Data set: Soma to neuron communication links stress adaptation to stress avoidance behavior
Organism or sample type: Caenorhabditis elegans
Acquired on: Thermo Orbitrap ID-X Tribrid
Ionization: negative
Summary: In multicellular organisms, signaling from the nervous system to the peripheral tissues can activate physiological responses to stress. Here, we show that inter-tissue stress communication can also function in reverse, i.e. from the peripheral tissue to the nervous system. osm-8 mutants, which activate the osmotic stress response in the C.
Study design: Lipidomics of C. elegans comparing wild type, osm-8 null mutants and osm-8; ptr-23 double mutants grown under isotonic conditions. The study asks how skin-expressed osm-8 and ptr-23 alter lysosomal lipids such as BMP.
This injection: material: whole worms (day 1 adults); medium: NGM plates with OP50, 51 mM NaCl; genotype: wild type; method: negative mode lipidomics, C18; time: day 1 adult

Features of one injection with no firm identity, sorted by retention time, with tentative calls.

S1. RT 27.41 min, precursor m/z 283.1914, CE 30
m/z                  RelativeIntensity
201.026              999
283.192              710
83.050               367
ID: The ion is C16H27O4-. This scan alone may not settle the call. The spectrum may be mixed.

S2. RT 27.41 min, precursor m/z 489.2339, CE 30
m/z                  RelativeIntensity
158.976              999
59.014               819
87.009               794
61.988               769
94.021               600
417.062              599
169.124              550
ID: Tentative composition C23H37O11-. This ion alone may not settle the call. Much of the strong signal is not assigned to this ion. The spectrum may be mixed.

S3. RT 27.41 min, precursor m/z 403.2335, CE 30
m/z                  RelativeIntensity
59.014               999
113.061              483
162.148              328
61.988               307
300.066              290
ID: Tentative composition C20H35O8-. The spectrum may be mixed.
Peak assignments: 59.014 C2H3O2-; 113.061 C6H9O2-

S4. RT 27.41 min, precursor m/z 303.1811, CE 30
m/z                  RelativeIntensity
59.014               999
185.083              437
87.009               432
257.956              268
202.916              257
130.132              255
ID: Tentative composition C15H27O6-. The spectrum may be mixed.
Peak assignments: 59.014 C2H3O2-; 87.009 C3H3O3-; 185.083 C9H13O4-

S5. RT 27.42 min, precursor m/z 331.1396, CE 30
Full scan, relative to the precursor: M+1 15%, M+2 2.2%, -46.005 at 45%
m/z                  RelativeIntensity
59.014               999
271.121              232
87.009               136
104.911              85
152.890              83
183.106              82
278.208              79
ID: The ion is C15H23O8-. This scan alone may not settle the call.
Peak assignments: 59.014 C2H3O2-; 87.009 C3H3O3-

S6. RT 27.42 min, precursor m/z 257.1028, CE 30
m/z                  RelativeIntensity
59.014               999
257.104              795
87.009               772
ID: The ion is C12H17O6-. This scan alone may not settle the call. The spectrum may be mixed.
Peak assignments: 59.014 C2H3O2-; 87.009 C3H3O3-; 257.104 C12H17O6- (precursor)

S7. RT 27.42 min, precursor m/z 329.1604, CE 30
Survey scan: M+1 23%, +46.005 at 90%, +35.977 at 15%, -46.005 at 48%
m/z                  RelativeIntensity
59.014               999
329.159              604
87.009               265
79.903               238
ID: Tentative composition C16H25O7-.
Peak assignments: 59.014 C2H3O2-; 87.009 C3H3O3-; 329.159 C16H25O7- (precursor)

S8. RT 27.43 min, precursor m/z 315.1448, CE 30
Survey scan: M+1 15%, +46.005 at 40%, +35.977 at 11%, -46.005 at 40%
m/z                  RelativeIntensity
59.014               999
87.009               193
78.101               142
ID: Tentative composition C15H23O7-.
Peak assignments: 59.014 C2H3O2-; 87.009 C3H3O3-

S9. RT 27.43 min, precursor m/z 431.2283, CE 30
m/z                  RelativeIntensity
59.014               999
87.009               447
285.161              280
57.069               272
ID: Tentative composition C21H35O9-. The spectrum may be mixed.
Peak assignments: 59.014 C2H3O2-; 87.009 C3H3O3-

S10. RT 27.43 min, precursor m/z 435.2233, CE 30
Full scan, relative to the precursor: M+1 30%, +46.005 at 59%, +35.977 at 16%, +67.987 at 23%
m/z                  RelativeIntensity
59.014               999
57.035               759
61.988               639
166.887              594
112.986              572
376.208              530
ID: The ion is C20H35O10-. This scan alone may not settle the call.

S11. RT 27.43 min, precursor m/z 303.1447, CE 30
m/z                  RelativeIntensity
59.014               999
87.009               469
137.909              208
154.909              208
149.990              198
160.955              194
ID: The ion is C14H23O7-. This scan alone may not settle the call. The spectrum may be mixed.
Peak assignments: 59.014 C2H3O2-; 87.009 C3H3O3-

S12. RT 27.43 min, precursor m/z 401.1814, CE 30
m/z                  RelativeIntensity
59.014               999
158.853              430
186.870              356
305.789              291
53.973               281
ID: Tentative composition C19H29O9-. Much of the strong signal is not assigned to this ion. The spectrum may be mixed.

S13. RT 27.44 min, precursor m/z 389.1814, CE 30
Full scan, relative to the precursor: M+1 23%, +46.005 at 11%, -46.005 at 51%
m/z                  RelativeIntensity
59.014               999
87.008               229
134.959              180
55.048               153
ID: Tentative composition C18H29O9-.
Peak assignments: 59.014 C2H3O2-; 87.008 C3H3O3-

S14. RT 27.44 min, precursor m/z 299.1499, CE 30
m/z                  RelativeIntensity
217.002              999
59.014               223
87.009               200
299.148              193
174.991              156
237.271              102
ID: Tentative composition C15H23O6-. This ion alone may not settle the call. Much of the strong signal is not assigned to this ion. The spectrum may be mixed.

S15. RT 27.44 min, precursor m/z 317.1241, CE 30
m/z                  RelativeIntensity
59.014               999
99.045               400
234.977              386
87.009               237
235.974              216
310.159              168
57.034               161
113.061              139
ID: Tentative composition C14H21O8-. This spectrum alone may not be enough to confirm it. The spectrum may be mixed.
Peak assignments: 57.034 C3H5O-; 59.014 C2H3O2-; 87.009 C3H3O3-; 99.045 C5H7O2-; 113.061 C6H9O2-

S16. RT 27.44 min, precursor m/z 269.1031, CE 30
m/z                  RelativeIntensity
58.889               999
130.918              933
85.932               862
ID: The ion is C13H17O6-. This scan alone may not settle the call. The spectrum may be mixed.

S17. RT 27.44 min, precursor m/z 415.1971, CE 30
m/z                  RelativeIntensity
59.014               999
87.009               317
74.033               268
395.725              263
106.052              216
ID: Tentative composition C20H31O9-. The spectrum may be mixed.
Peak assignments: 59.014 C2H3O2-; 87.009 C3H3O3-

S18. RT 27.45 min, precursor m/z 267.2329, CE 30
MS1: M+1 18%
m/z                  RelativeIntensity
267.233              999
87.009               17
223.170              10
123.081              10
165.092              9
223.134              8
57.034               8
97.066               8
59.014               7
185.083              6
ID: C17H31O2-; most likely C17H32O2 as [M-H]-. No structure assigned.
Peak assignments: 57.034 C3H5O-; 59.014 C2H3O2-; 97.066 C6H9O-; 123.081 C8H11O-; 223.170 C14H23O2- (C3H8 lost); 267.233 C17H31O2- (precursor)

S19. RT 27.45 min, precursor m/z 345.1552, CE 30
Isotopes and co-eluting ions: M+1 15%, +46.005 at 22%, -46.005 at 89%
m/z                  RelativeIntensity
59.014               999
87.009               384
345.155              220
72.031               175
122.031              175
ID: Tentative composition C16H25O8-.
Peak assignments: 59.014 C2H3O2-; 87.009 C3H3O3-; 345.155 C16H25O8- (precursor)

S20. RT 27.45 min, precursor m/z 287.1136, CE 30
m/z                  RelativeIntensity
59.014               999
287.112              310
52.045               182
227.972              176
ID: Tentative composition C13H19O7-. The spectrum may be mixed.
Peak assignments: 59.014 C2H3O2-; 287.112 C13H19O7- (precursor)

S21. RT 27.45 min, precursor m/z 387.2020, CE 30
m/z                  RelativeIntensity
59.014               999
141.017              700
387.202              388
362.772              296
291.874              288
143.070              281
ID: Tentative composition C19H31O8-. The spectrum may be mixed.

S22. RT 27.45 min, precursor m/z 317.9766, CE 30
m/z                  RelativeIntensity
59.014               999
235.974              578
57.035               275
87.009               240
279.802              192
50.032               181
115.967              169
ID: No formula scored well. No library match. The spectrum may be mixed.

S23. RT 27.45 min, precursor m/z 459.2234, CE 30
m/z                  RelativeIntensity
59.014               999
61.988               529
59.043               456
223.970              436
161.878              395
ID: Tentative composition C22H35O10-. This scan alone may not settle the call. Much of the strong signal is not assigned to this ion. The spectrum may be mixed.

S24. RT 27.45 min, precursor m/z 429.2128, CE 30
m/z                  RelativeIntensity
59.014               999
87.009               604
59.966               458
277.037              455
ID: Tentative composition C21H33O9-. This scan alone may not settle the call. The spectrum may be mixed.
Peak assignments: 59.014 C2H3O2-; 87.009 C3H3O3-

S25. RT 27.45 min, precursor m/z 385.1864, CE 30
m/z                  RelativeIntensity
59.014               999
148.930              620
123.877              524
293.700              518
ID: Tentative composition C19H29O8-. This scan alone may not settle the call. Much of the strong signal is not assigned to this ion. The spectrum may be mixed.
